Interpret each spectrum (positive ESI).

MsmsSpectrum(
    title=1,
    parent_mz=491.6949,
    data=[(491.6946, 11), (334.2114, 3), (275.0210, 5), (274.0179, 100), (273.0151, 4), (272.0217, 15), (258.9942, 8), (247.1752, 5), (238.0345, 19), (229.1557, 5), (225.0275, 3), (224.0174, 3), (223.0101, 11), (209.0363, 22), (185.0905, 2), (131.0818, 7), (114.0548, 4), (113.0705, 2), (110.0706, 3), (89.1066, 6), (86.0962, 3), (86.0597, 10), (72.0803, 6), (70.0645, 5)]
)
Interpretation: Low-mass fragments fit 89.1066 C4H13N2+, 86.0597 C4H8NO+, 72.0803 C4H10N+. No confident formula. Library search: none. Retention time: 312 s.

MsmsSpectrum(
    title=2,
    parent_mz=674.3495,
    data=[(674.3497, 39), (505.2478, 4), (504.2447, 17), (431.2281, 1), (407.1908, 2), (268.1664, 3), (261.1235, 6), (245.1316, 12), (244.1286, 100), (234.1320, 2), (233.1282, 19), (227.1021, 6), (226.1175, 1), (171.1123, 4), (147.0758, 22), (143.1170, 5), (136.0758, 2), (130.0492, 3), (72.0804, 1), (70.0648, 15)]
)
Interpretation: Tentatively CC(N)C(=O)NC(C(=O)N1CCCC1C(=O)NC(Cc1ccc(O)cc1)C(=O)N1CCCC1C(=O)NC(CCC(N)=O)C(=O)O)C(C)C or a related isomer (C32H47N7O9, [M+H]+). Estimated probability 0.51. Retention time: 216 s.
Annotated peaks: 70.0648 C4H8N+; 143.1170 C7H15N2O+; 147.0758 C5H11N2O3+; 171.1123 C8H15N2O2+; 233.1282 C13H17N2O2+; 261.1235 C14H17N2O3+; 674.3497 C32H48N7O9+ precursor
Possible structures for C32H47N7O9 [M+H]+ (probability): 51% CC(N)C(=O)NC(C(=O)N1CCCC1C(=O)NC(Cc1ccc(O)cc1)C(=O)N1CCCC1C(=O)NC(CCC(N)=O)C(=O)O)C(C)C; 49% not listed

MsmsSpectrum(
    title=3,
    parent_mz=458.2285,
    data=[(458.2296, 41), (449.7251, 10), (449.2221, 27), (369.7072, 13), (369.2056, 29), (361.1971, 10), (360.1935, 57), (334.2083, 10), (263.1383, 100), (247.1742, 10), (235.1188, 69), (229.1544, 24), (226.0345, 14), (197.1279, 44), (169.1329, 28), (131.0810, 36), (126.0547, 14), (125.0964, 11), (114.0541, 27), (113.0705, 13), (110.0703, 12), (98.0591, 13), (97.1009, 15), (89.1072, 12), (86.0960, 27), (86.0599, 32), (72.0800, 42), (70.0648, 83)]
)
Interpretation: Low-mass fragments fit 97.1009 C7H13+, 89.1072 C4H13N2+, 86.0960 C5H12N+, 86.0599 C4H8NO+, 72.0800 C4H10N+, 70.0648 C4H8N+. Formula candidates: C24H32N3O6+ (92% of fragment height). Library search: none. Retention time: 264 s.

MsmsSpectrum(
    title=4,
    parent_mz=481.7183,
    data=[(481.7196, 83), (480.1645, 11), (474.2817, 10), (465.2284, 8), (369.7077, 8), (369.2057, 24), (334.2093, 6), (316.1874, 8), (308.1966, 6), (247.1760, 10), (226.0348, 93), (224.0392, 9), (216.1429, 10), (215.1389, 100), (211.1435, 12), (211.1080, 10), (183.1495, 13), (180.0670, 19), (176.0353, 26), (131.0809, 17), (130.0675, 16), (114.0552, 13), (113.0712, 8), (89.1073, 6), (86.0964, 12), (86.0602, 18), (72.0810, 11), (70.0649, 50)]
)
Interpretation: Low-mass fragments fit 114.0552 C5H8NO2+, 113.0712 C5H9N2O+, 89.1073 C4H13N2+, 86.0964 C5H12N+, 86.0602 C4H8NO+, 72.0810 C4H10N+, 70.0649 C4H8N+. No confident formula. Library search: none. Retention time: 329 s.

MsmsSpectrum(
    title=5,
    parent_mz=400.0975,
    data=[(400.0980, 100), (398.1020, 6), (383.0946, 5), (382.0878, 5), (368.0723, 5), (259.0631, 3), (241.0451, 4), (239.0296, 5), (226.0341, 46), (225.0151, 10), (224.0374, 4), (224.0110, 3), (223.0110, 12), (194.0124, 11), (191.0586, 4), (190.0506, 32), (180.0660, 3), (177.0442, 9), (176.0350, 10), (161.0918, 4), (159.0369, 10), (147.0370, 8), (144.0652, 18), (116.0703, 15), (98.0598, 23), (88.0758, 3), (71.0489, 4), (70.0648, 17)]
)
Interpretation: Precursor loses H2O to 382.0878, CH4O to 368.0723. Formula candidates: C17H23NO6PS+ (97% of fragment height). Top candidate: [M+H]+ of C17H22NO6PS. Under C17H23NO6PS+: fragments: 382.0878 C17H21NO5PS+, 368.0723 C16H19NO5PS+, 224.0374 C10H10NO3S+, 224.0110 C9H7NO4P+, 190.0506 C10H8NO3+, 180.0660 C9H10NO3+, 176.0350 C9H6NO3+, 144.0652 C6H10NO3+, 116.0703 C5H10NO2+, 98.0598 C5H8NO+, 88.0758 C4H10NO+, 71.0489 C4H7O+, 70.0648 C4H8N+. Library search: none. Retention time: 340 s.

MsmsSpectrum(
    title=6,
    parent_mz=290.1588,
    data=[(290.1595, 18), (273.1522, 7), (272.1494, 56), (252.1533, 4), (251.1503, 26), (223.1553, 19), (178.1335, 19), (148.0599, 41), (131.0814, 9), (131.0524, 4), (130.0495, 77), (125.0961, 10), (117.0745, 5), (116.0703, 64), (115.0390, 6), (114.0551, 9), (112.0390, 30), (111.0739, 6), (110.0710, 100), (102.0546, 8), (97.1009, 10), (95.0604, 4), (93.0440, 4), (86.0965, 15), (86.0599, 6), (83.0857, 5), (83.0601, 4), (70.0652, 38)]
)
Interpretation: C13H24NO6+; most likely C13H23NO6 as [M+H]+. No structure assigned. Estimated probability 0.93. Retention time: 294 s.
Annotated peaks: 70.0652 C4H8N+; 83.0857 C6H11+; 86.0599 C4H8NO+; 86.0965 C5H12N+; 97.1009 C7H13+; 102.0546 C4H8NO2+; 112.0390 C5H6NO2+; 114.0551 C5H8NO2+; 115.0390 C5H7O3+; 116.0703 C5H10NO2+; 125.0961 C8H13O+; 130.0495 C5H8NO3+; 148.0599 C5H10NO4+; 223.1553 C10H23O5+; 251.1503 C11H23O6+; 272.1494 C13H22NO5+; 290.1595 C13H24NO6+ precursor
Possible structures for C13H23NO6 [M+H]+ (probability): 13% 2-(3-hydroxyoctanoylamino)pentanedioic acid, CCCCCC(O)CC(=O)NC(CCC(=O)O)C(=O)O (in silico); 87% not listed

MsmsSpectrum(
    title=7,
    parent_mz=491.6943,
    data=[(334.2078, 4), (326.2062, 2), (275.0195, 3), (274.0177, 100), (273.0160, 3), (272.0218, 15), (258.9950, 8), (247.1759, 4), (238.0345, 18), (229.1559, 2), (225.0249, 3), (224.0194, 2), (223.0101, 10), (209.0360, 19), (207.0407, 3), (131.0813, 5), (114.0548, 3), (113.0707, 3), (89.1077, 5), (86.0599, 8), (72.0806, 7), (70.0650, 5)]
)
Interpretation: Low-mass fragments fit 86.0599 C4H8NO+, 72.0806 C4H10N+, 70.0650 C4H8N+. No confident formula. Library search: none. Retention time: 373 s.

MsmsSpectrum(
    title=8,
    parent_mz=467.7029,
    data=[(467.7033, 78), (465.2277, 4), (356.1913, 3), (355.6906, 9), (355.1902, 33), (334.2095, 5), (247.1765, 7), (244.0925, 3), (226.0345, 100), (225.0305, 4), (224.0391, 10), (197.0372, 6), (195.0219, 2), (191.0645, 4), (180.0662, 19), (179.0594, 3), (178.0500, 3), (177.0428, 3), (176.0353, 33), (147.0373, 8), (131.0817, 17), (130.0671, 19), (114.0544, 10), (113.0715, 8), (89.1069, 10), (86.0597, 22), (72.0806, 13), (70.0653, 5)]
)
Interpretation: Low-mass fragments fit 113.0715 C5H9N2O+, 89.1069 C4H13N2+, 86.0597 C4H8NO+, 72.0806 C4H10N+. No confident formula. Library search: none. Retention time: 262 s.

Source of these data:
Species: Burkholderia cenocepacia
Instrument: impact II
Extract: C18 SPE
Medium: M9 minimal medium
Method: positive mode, impact II
Strain: K56-2
Genotype: hmgA mutant (pyomelanin-producing)
Dataset: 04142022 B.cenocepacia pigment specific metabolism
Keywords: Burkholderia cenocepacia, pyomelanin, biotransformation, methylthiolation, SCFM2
